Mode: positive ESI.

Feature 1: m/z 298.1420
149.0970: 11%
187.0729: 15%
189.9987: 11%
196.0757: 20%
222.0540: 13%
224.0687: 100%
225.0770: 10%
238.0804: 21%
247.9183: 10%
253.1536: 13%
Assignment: Ion formula probably C18H20NO3+. This scan alone may not settle the call. tR 5.7 min.
Peaks:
- 225.0770 C14H11NO2+•
- 224.0687 C14H10NO2+ (loss of C4H10O)
- 196.0757 C13H10NO+ (loss of C5H10O2)
- 149.0970 C10H13O+ (loss of C8H7NO2)

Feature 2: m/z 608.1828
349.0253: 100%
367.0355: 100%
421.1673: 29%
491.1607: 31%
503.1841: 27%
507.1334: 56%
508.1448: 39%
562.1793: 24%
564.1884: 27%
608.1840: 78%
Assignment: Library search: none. No formula scored well. Precursor loses CH2O2 to 562.1793. tR 6.3 min.

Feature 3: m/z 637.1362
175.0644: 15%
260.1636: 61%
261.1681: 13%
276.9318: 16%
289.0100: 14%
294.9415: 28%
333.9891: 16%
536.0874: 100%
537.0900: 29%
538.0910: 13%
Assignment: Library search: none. Ranked ion formulas (unconfirmed): C20H31N4NaO16P+ (100% of fragment height). tR 6.6 min.

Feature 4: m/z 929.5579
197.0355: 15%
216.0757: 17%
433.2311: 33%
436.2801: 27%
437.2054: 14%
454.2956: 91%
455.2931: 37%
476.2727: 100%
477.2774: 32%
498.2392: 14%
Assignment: Ion formula probably C42H88N2NaO14P2+. This ion alone may not settle the call. tR 6.8 min.
Peaks:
- 216.0757 C7H16NNaO3P+

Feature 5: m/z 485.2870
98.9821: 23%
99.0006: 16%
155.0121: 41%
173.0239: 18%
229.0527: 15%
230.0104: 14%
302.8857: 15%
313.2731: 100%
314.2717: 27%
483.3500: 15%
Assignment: A weak lead: LPG 16:0, C22H45O9P, [M+H]+. tR 7.1 min.

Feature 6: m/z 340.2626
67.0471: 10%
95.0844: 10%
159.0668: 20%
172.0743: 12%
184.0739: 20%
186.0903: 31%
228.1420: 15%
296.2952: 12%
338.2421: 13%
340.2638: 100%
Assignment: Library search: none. Ranked ion formulas (unconfirmed): C23H34NO+ (44% of fragment height). If right, neutral C23H33NO, [M+H]+. If C23H34NO+: fragments: 186.0903 C12H12NO+, 184.0739 C12H10NO+, 172.0743 C11H10NO+, 95.0844 C7H11+. tR 7.7 min.

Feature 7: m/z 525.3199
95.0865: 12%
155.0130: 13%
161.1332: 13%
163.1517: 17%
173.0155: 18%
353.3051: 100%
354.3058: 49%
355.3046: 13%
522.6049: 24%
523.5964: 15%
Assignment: A weak lead: LPG 19:1, C25H49O9P, [M+H]+. tR 7.8 min.
Peaks:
- 353.3051 C22H41O3+ (loss of C3H9O6P)
- 161.1332 C12H17+
- 95.0865 C7H11+

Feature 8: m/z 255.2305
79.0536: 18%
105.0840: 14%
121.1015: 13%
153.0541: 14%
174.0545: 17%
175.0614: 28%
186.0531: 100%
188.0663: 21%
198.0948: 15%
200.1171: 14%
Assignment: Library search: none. No formula scored well. tR 8.1 min.

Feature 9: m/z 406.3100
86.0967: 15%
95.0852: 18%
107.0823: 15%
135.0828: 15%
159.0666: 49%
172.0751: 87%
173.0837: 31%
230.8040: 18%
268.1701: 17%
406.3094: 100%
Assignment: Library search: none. Ranked ion formulas (unconfirmed): C28H40NO+ (56% of fragment height). If right, neutral C28H39NO, [M+H]+. If C28H40NO+: fragment formulas: 268.1701 C18H22NO+, 172.0751 C11H10NO+, 95.0852 C7H11+, 86.0967 C5H12N+. tR 8.5 min.

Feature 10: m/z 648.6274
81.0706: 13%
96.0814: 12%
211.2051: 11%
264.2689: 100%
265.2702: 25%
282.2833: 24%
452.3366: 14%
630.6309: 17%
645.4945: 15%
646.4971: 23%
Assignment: Likely the lipid Cer 42:2;O2 (C42H81NO3, [M+H]+). tR 10.2 min.

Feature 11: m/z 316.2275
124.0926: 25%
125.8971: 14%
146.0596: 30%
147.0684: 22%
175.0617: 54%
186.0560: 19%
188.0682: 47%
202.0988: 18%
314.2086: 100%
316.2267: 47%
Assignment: Ion formula C20H30NO2+; adduct and structure open. tR 11.9 min.

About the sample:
Source: Pseudomonas aeruginosa
MS platform: maXis
Strain: PACF09
Treatment: no bicarbonate (control)
Title: Bicarbonate and Pseudomonas 3D
Accession: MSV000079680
